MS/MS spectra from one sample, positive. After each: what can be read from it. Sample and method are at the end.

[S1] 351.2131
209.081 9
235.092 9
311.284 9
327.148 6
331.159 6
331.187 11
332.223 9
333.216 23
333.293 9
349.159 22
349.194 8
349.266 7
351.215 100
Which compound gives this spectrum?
Best ion formula, uncertain: C20H31O5+. A better scan would help confirm this. Observed at 201 s.

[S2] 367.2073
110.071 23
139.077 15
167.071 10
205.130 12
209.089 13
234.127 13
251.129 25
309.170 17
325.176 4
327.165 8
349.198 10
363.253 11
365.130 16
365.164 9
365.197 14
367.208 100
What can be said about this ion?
Best ion formula, uncertain: C18H32NaO6+. A better scan would help confirm this. Observed at 204 s.

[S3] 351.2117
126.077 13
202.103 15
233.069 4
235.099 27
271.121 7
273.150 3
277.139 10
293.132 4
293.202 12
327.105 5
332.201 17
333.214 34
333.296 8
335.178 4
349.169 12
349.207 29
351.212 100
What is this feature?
Best ion formula, uncertain: C18H32NaO5+. Another ion of the same compound would help confirm this. Some main peaks are unassigned, so the spectrum may be mixed. Observed at 205 s.

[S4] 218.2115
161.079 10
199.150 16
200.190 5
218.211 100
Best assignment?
Best ion formula, uncertain: C12H28NO2+. Observed at 205 s.

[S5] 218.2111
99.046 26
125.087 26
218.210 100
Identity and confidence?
Best ion formula, uncertain: C12H28NO2+. A better scan would help confirm this. Observed at 209 s.

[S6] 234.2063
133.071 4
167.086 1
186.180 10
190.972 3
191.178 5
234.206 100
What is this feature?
Ion formula C12H28NO3+; adduct and structure open. A better scan would help confirm this. Observed at 213 s.

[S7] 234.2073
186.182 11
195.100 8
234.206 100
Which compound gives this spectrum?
Ion formula C12H28NO3+; adduct and structure open. A better scan would help confirm this. Observed at 216 s.

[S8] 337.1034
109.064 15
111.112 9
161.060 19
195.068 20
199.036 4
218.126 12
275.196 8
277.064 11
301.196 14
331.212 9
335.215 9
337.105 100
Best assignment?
Best ion formula, uncertain: C18H18NaO5+. Another ion of the same compound would help confirm this. Observed at 216 s.

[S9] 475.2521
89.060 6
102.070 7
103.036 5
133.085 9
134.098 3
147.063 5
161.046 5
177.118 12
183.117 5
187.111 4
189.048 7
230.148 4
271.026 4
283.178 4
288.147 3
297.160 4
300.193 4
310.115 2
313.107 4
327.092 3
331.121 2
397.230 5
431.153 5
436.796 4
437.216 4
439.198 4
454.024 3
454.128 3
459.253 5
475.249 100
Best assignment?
Best ion formula, uncertain: C21H40NaO10+. Another ion of the same compound would help confirm this. Observed at 223 s.

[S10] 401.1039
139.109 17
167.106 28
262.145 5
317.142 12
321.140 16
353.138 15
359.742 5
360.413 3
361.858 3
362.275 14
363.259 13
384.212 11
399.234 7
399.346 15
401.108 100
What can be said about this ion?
Not annotated. Observed at 235 s.

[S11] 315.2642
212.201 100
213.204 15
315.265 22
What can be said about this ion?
[M+H]+ of C17H34N2O3; best candidate, uncertain: 2-[3-(decanoylamino)propyl-dimethylazaniumyl]acetate, CCCCCCCCCC(=O)NCCC[N+](C)(C)CC(=O)[O-]. (p = 0.54). Observed at 240 s.
Ranked candidates for C17H34N2O3 [M+H]+: 2-[3-(decanoylamino)propyl-dimethylazaniumyl]acetate, CCCCCCCCCC(=O)NCCC[N+](C)(C)CC(=O)[O-] 0.54 | not listed 0.46
Peaks: m/z 212.201 C13H26NO+ | m/z 315.265 C17H35N2O3+ precursor

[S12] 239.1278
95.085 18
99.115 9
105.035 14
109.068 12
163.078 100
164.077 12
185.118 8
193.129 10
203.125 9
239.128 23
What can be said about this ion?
Ion formula C13H19O4+; adduct and structure open. A better scan would help confirm this. Some main peaks are unassigned, so the spectrum may be mixed. Observed at 246 s.

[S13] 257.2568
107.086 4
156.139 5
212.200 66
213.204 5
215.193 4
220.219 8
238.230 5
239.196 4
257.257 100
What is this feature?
C15H33N2O+; most likely C15H32N2O as [M+H]+. No structure assigned. A better scan would help confirm this. (p = 0.89). Observed at 255 s.
Ranked candidates for C15H32N2O [M+H]+: N-[3-(dimethylamino)propyl]decanamide, CCCCCCCCCC(=O)NCCCN(C)C 0.20 | N-[2-(dimethylamino)ethyl]undecanamide, CCCCCCCCCCC(=O)NCCN(C)C 0.06 | not listed 0.74
Peaks: m/z 107.086 C8H11+ | m/z 156.139 C9H18NO+ | m/z 212.200 C13H26NO+ (loss of C2H7N) | m/z 257.257 C15H33N2O+ precursor

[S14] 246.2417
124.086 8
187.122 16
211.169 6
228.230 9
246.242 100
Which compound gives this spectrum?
Ion formula C14H32NO2+; adduct and structure open. A better scan would help confirm this. Observed at 258 s.

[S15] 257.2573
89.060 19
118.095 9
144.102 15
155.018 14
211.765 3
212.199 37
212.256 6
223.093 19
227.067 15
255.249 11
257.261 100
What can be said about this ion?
Neutral losses: C2H7N to 212.199. Observed at 261 s.

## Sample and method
Organism: Homo sapiens
MS platform: maXis
Preparation in this study: Skin swabs from face locations; LC-MS/MS on a maXis QTOF instrument.
Treatment: Colgate facial cleanser
Time: day 14, 0 hours after use
Material: facial skin swab
Title: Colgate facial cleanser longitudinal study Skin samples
